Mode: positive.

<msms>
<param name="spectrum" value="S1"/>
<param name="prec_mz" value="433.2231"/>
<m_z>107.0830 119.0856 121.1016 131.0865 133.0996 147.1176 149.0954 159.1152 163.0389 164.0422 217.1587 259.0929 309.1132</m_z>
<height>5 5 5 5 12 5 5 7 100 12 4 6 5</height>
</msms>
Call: Ion formula C24H33O7+; adduct and structure open. A better scan would help confirm this. (p = 0.92). RT = 322 s.
Peak formulas, by exact mass: 119.0856: C9H11+; 121.1016: C9H13+; 149.0954: C10H13O+; 217.1587: C15H21O+

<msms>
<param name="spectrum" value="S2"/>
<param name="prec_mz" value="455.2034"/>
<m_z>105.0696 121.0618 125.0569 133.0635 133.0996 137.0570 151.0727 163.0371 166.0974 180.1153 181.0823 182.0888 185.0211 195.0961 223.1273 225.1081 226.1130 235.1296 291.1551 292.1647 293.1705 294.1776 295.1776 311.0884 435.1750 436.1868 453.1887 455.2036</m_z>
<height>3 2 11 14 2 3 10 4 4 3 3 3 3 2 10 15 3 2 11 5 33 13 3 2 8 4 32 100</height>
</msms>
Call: Likely formula C24H32O7 ([M+Na]+, ion C24H32NaO7+). RT = 327 s

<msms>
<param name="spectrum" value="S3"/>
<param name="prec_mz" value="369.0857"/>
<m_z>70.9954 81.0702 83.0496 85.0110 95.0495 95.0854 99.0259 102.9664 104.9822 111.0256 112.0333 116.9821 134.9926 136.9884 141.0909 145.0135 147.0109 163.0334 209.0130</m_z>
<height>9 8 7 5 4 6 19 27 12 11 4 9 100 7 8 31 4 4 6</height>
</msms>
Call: By mass alone: 141.0909 C8H13O2+, 95.0854 C7H11+. Candidate ion formulas, none certain: C17H22ClN2OS2+ 0.16. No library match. RT = 338 s

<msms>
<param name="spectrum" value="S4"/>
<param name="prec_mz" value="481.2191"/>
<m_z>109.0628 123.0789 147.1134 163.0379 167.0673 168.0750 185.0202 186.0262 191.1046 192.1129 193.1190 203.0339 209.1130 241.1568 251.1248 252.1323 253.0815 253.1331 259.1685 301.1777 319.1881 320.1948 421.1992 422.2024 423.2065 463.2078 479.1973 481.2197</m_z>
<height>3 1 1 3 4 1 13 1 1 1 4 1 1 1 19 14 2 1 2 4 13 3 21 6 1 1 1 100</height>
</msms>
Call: Likely formula C26H34O7 ([M+Na]+, ion C26H34NaO7+). (p = 0.83). RT = 347 s.
Peak formulas, by exact mass: 109.0628: C5H10NaO+; 167.0673: C7H12NaO3+; 185.0202: C9H6NaO3+; 191.1046: C10H16NaO2+; 193.1190: C10H18NaO2+; 203.0339: C11H7O4+; 251.1248: C12H20NaO4+; 259.1685: C17H23O2+; 319.1881: C17H28NaO4+; 421.1992: C26H29O5+ (H5NaO2 lost); 463.2078: C26H32NaO6+ (H2O lost); 481.2197: precursor
Chance of each structure for C26H34O7 [M+Na]+: CC(=O)OC(CCC(C)=CC(O)CC(C)=CCOc1ccc2ccc(=O)oc2c1)C(C)(C)O (in silico), p=0.11; CC(=O)OC(CCC(C)(C)O)C(C)=CC(O)CC(C)=CCOc1ccc2ccc(=O)oc2c1, p=0.03; none of these, p=0.86

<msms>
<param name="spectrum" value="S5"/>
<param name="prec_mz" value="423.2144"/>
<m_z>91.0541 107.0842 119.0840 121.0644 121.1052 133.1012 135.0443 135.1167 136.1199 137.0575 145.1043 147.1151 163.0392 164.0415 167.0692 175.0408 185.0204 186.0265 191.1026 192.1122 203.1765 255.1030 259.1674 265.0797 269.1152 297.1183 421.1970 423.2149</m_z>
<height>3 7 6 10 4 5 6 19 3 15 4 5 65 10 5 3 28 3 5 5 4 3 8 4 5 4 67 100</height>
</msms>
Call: Best ion formula, uncertain: C24H32NaO5+. (p = 0.58). RT = 351 s.
Peak formulas, by exact mass: 91.0541: C7H7+; 121.0644: C8H9O+; 135.0443: C8H7O2+; 135.1167: C10H15+; 137.0575: C6H10NaO2+; 167.0692: C9H11O3+; 185.0204: C9H6NaO3+; 423.2149: precursor

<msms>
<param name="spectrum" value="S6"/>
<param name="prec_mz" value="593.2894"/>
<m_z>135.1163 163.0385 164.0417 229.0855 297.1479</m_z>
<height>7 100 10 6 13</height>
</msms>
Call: By mass alone: 135.1163 C10H15+. Formula: undetermined. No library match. RT = 359 s

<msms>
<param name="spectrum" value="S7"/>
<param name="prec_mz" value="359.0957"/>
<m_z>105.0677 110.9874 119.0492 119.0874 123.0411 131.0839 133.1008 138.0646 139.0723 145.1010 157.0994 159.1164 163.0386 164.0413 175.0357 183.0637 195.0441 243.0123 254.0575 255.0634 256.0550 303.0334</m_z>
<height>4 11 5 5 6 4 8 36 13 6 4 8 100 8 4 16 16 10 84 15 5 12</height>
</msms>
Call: Neutral losses: C4H8 to 303.0334, C6H8O6 to 183.0637. By mass alone: 159.1164 C12H15+, 145.1010 C11H13+. Formula: undetermined. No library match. RT = 365 s

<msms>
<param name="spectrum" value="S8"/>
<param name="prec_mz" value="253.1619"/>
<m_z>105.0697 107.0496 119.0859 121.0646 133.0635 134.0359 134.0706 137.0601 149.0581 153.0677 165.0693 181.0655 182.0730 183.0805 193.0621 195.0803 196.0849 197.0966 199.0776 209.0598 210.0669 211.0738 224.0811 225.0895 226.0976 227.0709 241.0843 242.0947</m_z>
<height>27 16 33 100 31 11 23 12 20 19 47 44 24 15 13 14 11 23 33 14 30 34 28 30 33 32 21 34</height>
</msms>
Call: By mass alone: 121.0646 C8H9O+, 105.0697 C8H9+. Formula: undetermined. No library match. RT = 369 s

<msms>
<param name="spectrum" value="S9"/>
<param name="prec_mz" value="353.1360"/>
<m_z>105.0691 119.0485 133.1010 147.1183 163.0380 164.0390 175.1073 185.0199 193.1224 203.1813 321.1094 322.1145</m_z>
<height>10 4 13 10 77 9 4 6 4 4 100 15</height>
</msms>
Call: Best ion formula, uncertain: C19H22NaO5+. (p = 0.68). RT = 375 s.
Peak formulas, by exact mass: 105.0691: C8H9+; 119.0485: C8H7O+; 185.0199: C9H6NaO3+; 193.1224: C12H17O2+; 321.1094: C18H18NaO4+ (CH4O lost)

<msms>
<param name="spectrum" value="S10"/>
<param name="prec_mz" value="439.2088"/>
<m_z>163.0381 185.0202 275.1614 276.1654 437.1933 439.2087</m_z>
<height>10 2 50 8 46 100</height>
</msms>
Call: Likely formula C24H32O6 ([M+Na]+, ion C24H32NaO6+). (p = 0.88). RT = 376 s.
Peak formulas, by exact mass: 185.0202: C9H6NaO3+; 275.1614: C15H24NaO3+; 439.2087: precursor

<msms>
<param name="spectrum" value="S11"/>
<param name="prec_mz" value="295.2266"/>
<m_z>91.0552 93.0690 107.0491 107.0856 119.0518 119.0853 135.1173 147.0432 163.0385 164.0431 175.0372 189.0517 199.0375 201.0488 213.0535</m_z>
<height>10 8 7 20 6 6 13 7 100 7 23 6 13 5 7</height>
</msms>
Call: Best ion formula, uncertain: C18H31O3+. Some main peaks are unassigned, so the spectrum may be mixed. RT = 383 s

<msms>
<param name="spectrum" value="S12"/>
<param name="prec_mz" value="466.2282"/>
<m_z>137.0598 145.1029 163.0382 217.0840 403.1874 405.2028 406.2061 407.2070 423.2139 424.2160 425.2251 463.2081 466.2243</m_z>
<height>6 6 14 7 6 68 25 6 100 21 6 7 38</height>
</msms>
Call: Best ion formula, uncertain: C26H34NaO6+. The selected precursor is its M+1 isotope peak. (p = 0.79). RT = 396 s

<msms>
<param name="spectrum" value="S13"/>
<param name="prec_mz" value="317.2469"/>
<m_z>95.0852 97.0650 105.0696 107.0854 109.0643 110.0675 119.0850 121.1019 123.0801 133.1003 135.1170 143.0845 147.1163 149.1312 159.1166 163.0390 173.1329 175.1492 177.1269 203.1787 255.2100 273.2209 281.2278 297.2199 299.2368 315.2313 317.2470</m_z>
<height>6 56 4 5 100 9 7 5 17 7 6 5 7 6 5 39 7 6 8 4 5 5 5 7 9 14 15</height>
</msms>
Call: Tentatively 20-hydroxypregn-4-en-3-one, CC(O)C1CCC2C3CCC4=CC(=O)CCC4(C)C3CCC12C (C21H32O2, [M+H]+). Likely class: Steroids and steroid derivatives. (p = 0.53). RT = 397 s.
Peak formulas, by exact mass: 95.0852: C7H11+; 97.0650: C6H9O+; 105.0696: C8H9+; 107.0854: C8H11+; 109.0643: C7H9O+; 119.0850: C9H11+; 123.0801: C8H11O+; 135.1170: C10H15+; 143.0845: C11H11+; 147.1163: C11H15+; 149.1312: C11H17+; 159.1166: C12H15+; 173.1329: C13H17+; 177.1269: C12H17O+; 203.1787: C15H23+; 255.2100: C19H27+ (C2H6O2 lost); 273.2209: C19H29O+ (C2H4O lost); 299.2368: C21H31O+ (H2O lost); 317.2470: precursor
Chance of each structure for C21H32O2 [M+H]+: 20-hydroxypregn-4-en-3-one, CC(O)C1CCC2C3CCC4=CC(=O)CCC4(C)C3CCC12C, p=0.53; Calusterone, CC1CC2=CC(=O)CCC2(C)C2CCC3(C)C(CCC3(C)O)C12, p=0.07; CC1CC2=CC(=O)CCC2(C)C2CCC3(C)C(O)CCC3C12C, p=0.04; none of these, p=0.36

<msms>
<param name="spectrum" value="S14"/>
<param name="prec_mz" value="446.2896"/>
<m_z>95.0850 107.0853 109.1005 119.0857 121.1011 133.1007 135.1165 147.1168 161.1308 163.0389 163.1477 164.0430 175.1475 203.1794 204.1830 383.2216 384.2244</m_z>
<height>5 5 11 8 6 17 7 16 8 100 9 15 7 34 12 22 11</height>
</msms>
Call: Best ion formula, uncertain: C26H40NO5+. (p = 0.80). RT = 398 s.
Peak formulas, by exact mass: 95.0850: C7H11+; 107.0853: C8H11+; 109.1005: C8H13+; 119.0857: C9H11+; 121.1011: C9H13+; 135.1165: C10H15+; 147.1168: C11H15+; 163.1477: C12H19+; 175.1475: C13H19+; 203.1794: C15H23+; 383.2216: C24H31O4+ (C2H9NO lost)

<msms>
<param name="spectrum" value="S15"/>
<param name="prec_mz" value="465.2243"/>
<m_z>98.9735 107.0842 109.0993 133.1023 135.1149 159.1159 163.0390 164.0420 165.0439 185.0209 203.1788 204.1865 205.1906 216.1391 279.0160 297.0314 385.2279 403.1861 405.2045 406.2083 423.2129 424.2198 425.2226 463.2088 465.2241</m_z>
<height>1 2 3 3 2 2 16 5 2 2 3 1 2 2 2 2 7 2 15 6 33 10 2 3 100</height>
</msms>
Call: Likely formula C26H34O6 ([M+Na]+, ion C26H34NaO6+). (p = 0.72). RT = 400 s.
Peak formulas, by exact mass: 159.1159: C12H15+; 185.0209: C9H6NaO3+; 203.1788: C15H23+; 403.1861: C24H28NaO4+ (C2H6O2 lost); 405.2045: C26H29O4+ (H5NaO2 lost); 423.2129: C24H32NaO5+ (C2H2O lost); 424.2198: C24H33NaO5+•; 465.2241: precursor
Chance of each structure for C26H34O6 [M+Na]+: Cinobufagin, CC(=O)OC1C(c2ccc(=O)oc2)C2(C)CCC3C(CCC4CC(O)CCC43C)C23OC13, p=0.38; hippochromin A diacetate, C=C1C(C)CCCC1(C)CCC1(C)C=Cc2c(OC(C)=O)c(OC(C)=O)cc(OC)c2O1, p=0.08; hippochromin B diacetate, C=C1C(C)CCCC1(C)CCC1(C)C=Cc2c(OC(C)=O)c(OC)cc(OC(C)=O)c2O1, p=0.03; 3-O-Acetylepisamarcandin, CC(=O)OC1CCC2(C)C(COc3ccc4ccc(=O)oc4c3)C(C)(O)CCC2C1(C)C, p=0.03; none of these, p=0.48

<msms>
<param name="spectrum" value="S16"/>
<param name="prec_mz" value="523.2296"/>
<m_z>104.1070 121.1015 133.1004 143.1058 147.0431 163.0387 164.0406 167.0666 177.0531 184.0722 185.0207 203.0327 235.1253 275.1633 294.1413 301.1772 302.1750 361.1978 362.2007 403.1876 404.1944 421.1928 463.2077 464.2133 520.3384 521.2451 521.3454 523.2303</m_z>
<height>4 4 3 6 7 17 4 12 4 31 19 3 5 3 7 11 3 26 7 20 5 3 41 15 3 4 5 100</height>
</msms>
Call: Neutral losses: C2H4O2 to 463.2077. By mass alone: 143.1058 C8H15O2+, 104.1070 C5H14NO+. Formula: undetermined. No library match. RT = 417 s

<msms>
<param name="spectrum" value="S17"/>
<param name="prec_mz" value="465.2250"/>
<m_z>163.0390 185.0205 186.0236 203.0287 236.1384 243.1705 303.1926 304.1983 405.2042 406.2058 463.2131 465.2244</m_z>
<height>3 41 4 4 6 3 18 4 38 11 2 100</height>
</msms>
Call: Likely formula C26H34O6 ([M+Na]+, ion C26H34NaO6+). Likely class: Prenol lipids. (p = 0.89). RT = 426 s.
Peak formulas, by exact mass: 185.0205: C9H6NaO3+; 243.1705: C15H24NaO+; 303.1926: C17H28NaO3+; 405.2042: C26H29O4+ (H5NaO2 lost); 465.2244: precursor

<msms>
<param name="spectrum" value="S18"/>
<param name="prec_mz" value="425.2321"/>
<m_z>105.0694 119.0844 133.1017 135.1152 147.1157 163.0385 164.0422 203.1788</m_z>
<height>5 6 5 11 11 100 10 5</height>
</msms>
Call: Likely formula C26H32O5 ([M+H]+, ion C26H33O5+). Likely class: Prenol lipids. (p = 0.84). RT = 427 s.
Peak formulas, by exact mass: 105.0694: C8H9+; 119.0844: C9H11+; 147.1157: C11H15+; 203.1788: C15H23+
Chance of each structure for C26H32O5 [M+H]+: CC(=O)OC1CCC(C)=C(CCC(C)=CCOc2ccc3ccc(=O)oc3c2)C1(C)C, p=0.19; C=C1CCC2C(C)(C)C(OC(C)=O)CCC2(C)C1COc1ccc2ccc(=O)oc2c1, p=0.16; C=C1CCC2C(C)(C)C(OC(C)=O)CCC2(C)C1COc1ccc2oc(=O)ccc2c1, p=0.03; none of these, p=0.62

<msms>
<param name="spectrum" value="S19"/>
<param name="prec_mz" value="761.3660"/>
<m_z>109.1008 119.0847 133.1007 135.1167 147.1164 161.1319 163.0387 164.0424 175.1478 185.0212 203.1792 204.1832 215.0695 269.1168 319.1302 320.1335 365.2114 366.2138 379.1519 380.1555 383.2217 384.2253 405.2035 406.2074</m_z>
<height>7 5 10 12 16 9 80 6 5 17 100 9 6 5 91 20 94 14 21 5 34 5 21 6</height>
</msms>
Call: By mass alone: 161.1319 C12H17+, 147.1164 C11H15+, 135.1167 C10H15+, 119.0847 C9H11+, 109.1008 C8H13+. Formula: undetermined. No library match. RT = 430 s

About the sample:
Source given for the study: food metagenome
Mass spectrometer: maXis
Sample metadata: method: C18 reverse phase UHPLC, ESI positive, Bruker maXis impact HD; setting: solid material, frozen; food category: food_source_plant; material: Asafoetida_powder; extract: ethanol-water (19:1)
Study: GFOP - Food - Beverage - Data set 1
Tags: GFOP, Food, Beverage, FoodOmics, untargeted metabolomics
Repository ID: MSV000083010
